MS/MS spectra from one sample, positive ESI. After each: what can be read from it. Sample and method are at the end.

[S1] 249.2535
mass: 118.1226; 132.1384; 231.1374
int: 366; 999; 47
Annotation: Fragments with one fitting formula: 132.1384 C7H18NO+, 118.1226 C6H16NO+. RT 23.9 min.

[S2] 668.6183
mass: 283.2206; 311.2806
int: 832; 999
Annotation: The ion is C41H82NO5+. A better scan would help confirm this. RT 23.4 min.

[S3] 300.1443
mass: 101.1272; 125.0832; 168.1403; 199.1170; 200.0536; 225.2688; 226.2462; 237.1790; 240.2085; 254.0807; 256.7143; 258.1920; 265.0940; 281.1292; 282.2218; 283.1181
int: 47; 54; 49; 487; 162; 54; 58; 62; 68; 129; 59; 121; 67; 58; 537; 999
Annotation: Tentative composition C14H22NO6+. RT 24.1 min.

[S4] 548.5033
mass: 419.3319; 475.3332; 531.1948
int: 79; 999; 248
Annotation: The ion is C35H66NO3+. A better scan would help confirm this. Much of the strong signal is not assigned to this ion. RT 23.5 min.

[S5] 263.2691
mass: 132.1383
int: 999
assignment: C7H18NO+ (C7H17NO lost)
Annotation: Tentative composition C14H35N2O2+. RT 24.2 min.

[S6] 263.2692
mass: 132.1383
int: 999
assignment: C7H18NO+ (C7H17NO lost)
Annotation: Tentative composition C14H35N2O2+. RT 23.2 min.

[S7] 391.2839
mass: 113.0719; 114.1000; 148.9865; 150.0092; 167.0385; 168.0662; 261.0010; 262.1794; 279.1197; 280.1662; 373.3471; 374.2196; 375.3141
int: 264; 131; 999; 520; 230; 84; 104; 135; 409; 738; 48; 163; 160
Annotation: Tentative composition C24H39O4+. Much of the strong signal is not assigned to this ion. RT 24.9 min.

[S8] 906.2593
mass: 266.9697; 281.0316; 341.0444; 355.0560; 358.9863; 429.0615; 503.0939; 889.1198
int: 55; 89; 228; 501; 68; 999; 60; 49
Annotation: Reads as siloxane background ion. A better scan would help confirm this. RT 24.2 min.

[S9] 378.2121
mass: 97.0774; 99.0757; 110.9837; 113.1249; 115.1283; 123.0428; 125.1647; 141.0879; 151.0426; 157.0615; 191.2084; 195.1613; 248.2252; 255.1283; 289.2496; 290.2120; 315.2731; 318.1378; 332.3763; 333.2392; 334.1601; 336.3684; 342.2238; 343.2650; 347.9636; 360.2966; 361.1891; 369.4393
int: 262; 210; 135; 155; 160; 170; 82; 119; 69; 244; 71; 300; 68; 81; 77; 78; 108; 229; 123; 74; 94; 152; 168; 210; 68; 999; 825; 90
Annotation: Tentative composition C17H32NO8+. A better scan would help confirm this. Much of the strong signal is not assigned to this ion. RT 23.4 min.

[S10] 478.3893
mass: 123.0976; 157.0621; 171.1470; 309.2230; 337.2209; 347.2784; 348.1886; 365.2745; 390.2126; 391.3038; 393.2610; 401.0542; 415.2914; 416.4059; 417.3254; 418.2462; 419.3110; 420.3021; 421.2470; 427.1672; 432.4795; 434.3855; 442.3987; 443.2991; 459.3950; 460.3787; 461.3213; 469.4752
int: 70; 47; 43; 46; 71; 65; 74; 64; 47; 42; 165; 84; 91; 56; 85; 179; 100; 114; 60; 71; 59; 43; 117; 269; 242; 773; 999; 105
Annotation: Tentative composition C29H52NO4+. Much of the strong signal is not assigned to this ion. RT 24.5 min.

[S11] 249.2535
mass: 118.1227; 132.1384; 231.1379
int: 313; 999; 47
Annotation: Fragments with one fitting formula: 132.1384 C7H18NO+, 118.1227 C6H16NO+. RT 23.3 min.

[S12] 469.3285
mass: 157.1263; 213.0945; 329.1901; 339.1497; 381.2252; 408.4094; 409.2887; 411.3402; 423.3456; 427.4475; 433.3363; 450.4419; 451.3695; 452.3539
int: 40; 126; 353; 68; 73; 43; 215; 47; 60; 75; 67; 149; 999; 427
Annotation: Tentative composition C28H46NaO4+. Another ion of the same compound would help confirm this. RT 24.8 min.

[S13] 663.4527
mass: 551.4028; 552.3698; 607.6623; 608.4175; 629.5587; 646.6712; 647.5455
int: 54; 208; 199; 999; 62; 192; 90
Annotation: The ion is C42H64O4P+. A better scan would help confirm this. RT 23.8 min.

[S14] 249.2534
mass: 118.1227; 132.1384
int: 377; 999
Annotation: Fragments with one fitting formula: 132.1384 C7H18NO+, 118.1227 C6H16NO+. RT 24.9 min.

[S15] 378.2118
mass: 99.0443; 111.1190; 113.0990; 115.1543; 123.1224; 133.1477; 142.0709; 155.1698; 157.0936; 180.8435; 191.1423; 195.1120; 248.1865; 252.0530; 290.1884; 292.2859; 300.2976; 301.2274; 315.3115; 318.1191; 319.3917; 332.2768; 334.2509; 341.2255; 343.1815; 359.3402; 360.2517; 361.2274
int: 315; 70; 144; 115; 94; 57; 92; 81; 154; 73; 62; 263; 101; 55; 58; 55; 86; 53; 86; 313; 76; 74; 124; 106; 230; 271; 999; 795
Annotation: Tentative composition C17H32NO8+. A better scan would help confirm this. Much of the strong signal is not assigned to this ion. RT 25.0 min.

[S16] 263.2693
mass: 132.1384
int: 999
assignment: C7H18NO+ (C7H17NO lost)
Annotation: Tentative composition C14H35N2O2+. RT 23.8 min.

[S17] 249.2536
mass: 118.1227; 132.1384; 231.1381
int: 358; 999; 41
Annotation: Fragments with one fitting formula: 132.1384 C7H18NO+, 118.1227 C6H16NO+. RT 24.3 min.

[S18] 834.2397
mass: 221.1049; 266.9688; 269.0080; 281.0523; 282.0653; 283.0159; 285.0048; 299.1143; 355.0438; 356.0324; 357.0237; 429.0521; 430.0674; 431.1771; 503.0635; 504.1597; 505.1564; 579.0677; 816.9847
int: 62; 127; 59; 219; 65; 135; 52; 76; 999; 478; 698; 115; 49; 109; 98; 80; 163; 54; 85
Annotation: Reads as siloxane background ion. A better scan would help confirm this. RT 23.6 min.

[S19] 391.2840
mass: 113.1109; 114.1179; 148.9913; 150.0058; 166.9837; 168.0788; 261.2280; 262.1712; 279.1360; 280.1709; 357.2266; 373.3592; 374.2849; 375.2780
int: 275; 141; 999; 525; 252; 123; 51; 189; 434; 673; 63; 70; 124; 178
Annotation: Tentative composition C24H39O4+. A better scan would help confirm this. Much of the strong signal is not assigned to this ion. RT 24.3 min.

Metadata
MS platform: LTQ Velos ETD
Run type: blank
Method: LC-MS/MS lipidomics positive mode
Project: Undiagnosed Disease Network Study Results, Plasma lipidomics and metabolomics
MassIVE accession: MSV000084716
